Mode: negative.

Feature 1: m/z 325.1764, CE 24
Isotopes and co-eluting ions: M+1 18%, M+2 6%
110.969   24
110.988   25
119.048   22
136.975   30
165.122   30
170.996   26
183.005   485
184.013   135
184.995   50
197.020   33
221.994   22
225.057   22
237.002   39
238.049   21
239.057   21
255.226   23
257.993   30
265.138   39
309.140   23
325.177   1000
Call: Best ion formula, uncertain: C21H25O3-. A better scan would help confirm this. Retention time: 53 s.

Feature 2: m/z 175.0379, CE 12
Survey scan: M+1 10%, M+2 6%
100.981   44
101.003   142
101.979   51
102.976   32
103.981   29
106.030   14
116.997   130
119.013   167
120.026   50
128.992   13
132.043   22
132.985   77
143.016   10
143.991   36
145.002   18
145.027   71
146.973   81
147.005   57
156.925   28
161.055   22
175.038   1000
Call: Best ion formula, uncertain: C10H7O3-. A better scan would help confirm this. Retention time: 53 s.

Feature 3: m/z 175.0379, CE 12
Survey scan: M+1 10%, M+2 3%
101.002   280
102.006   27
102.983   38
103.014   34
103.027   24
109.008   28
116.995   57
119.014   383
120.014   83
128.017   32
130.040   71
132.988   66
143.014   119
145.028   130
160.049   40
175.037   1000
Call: Likely calcium adduct ion: CaC5H10N3Na-. Retention time: 85 s.

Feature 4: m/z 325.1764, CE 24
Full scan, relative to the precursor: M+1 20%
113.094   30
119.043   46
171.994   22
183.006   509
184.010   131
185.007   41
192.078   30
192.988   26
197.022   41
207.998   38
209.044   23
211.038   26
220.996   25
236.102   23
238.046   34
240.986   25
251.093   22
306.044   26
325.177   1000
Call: Best ion formula, uncertain: C21H25O3-. A better scan would help confirm this. Retention time: 94 s.

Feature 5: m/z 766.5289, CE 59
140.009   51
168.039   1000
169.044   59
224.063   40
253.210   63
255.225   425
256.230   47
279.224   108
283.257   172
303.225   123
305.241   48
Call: The ion is C43H77NO8P-. Some main peaks are unassigned, so the spectrum may be mixed. Retention time: 95 s.

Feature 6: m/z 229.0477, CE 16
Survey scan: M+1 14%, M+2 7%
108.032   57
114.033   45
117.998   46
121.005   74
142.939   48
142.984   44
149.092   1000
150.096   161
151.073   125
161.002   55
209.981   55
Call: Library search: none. Formula: undetermined. Precursor loses SO3 to 149.092. By mass alone: 149.092 C5H13N2O3-. Retention time: 100 s.

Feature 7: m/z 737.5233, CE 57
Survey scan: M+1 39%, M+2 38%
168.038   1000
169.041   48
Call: Best ion formula, uncertain: C39H77ClN2O6P-. What was isolated is the M+2 isotope of that ion. Retention time: 101 s.

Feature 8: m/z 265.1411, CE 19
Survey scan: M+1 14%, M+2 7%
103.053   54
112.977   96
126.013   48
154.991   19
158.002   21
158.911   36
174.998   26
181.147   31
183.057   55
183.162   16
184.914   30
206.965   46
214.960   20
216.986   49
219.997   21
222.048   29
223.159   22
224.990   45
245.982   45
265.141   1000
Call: Best ion formula, uncertain: C15H21O4-. A better scan would help confirm this. Retention time: 102 s.

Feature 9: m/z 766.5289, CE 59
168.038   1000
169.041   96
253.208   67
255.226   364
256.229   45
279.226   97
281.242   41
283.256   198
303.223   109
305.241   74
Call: The ion is C43H77NO8P-. Some main peaks are unassigned, so the spectrum may be mixed. Retention time: 104 s.

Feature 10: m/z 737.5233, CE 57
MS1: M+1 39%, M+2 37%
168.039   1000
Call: Best ion formula, uncertain: C39H77ClN2O6P-. What was isolated is the M+2 isotope of that ion. Retention time: 110 s.

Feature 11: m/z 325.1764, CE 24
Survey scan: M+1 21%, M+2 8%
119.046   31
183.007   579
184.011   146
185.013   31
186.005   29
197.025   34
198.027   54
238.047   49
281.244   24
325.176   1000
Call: Likely iron adduct ion: FeC12H33N2O4-. Retention time: 110 s.

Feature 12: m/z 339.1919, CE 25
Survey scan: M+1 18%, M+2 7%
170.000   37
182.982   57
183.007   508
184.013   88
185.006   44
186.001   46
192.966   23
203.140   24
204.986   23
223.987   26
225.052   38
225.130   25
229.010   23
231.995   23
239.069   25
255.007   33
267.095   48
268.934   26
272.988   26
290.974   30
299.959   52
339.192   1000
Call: Best ion formula, uncertain: C22H27O3-. A better scan would help confirm this. Retention time: 112 s.
Peak assignments: 239.069 = C15H11O3- | 339.192 = precursor

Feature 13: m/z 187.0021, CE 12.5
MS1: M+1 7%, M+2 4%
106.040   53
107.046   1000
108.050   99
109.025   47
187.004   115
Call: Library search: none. Formula: undetermined. Precursor loses SO3 to 107.046. By mass alone: 106.040 C5H4N3-. Retention time: 115 s.

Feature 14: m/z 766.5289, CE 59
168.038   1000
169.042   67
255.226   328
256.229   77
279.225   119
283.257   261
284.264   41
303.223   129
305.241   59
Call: Best ion formula, uncertain: C43H77NO8P-. The call may need more than this one scan. Some main peaks are unassigned, so the spectrum may be mixed. Retention time: 119 s.

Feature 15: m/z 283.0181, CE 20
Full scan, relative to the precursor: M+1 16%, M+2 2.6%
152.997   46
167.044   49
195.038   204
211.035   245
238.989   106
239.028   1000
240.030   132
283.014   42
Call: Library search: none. Tentative formulas, best first: C10H7N2O8-, score 0.55. Top candidate: [M-H]- of C10H8N2O8. If C10H7N2O8-: fragment formulas: 239.028 C9H7N2O6-, 211.035 C8H7N2O5-, 167.044 C7H7N2O3-. Precursor loses CO2 to 239.028. Retention time: 124 s.

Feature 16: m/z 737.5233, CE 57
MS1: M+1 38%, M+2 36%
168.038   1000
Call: Best ion formula, uncertain: C39H77ClN2O6P-. What was isolated is the M+2 isotope of that ion. Retention time: 126 s.

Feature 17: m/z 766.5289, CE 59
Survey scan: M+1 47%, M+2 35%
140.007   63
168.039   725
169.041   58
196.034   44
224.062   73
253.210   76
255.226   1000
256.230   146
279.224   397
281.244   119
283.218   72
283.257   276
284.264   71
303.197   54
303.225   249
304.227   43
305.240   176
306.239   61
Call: The ion is C43H77NO8P-. Retention time: 133 s.

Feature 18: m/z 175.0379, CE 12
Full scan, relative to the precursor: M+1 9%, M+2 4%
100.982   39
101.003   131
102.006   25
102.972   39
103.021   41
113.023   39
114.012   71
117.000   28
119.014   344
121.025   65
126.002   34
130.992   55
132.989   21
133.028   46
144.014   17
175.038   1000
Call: Best ion formula, uncertain: C10H7O3-. A better scan would help confirm this. Retention time: 146 s.

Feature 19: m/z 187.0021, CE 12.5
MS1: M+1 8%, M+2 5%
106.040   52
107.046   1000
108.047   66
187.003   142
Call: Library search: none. Formula: undetermined. Precursor loses SO3 to 107.046. By mass alone: 106.040 C5H4N3-. Retention time: 149 s.

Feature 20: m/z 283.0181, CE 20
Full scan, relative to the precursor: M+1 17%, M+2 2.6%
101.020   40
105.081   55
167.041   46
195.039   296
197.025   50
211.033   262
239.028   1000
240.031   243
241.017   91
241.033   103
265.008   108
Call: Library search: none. Formula: undetermined. Precursor loses H2O to 265.008, CO2 to 239.028. Retention time: 160 s.

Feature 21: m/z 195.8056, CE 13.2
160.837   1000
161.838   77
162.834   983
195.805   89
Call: Likely inorganic or metal-containing ion. Retention time: 164 s.

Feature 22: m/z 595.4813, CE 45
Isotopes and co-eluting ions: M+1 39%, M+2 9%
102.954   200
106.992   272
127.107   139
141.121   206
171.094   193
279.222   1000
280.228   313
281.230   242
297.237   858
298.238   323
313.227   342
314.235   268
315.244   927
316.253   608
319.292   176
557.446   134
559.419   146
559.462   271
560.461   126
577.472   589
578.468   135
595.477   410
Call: The ion at 297.237 would be the monomer if this is a proton-bound dimer. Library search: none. Formula: undetermined. Precursor loses H2O to 577.472, 2 H2O to 559.462. Retention time: 165 s.

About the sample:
Source: Homo sapiens
Acquired on: Agilent 6550 QTOF
Sample metadata: material: follicular fluid; method: HILIC negative mode; fertility status: Control; sample source: Follicular fluid
Title: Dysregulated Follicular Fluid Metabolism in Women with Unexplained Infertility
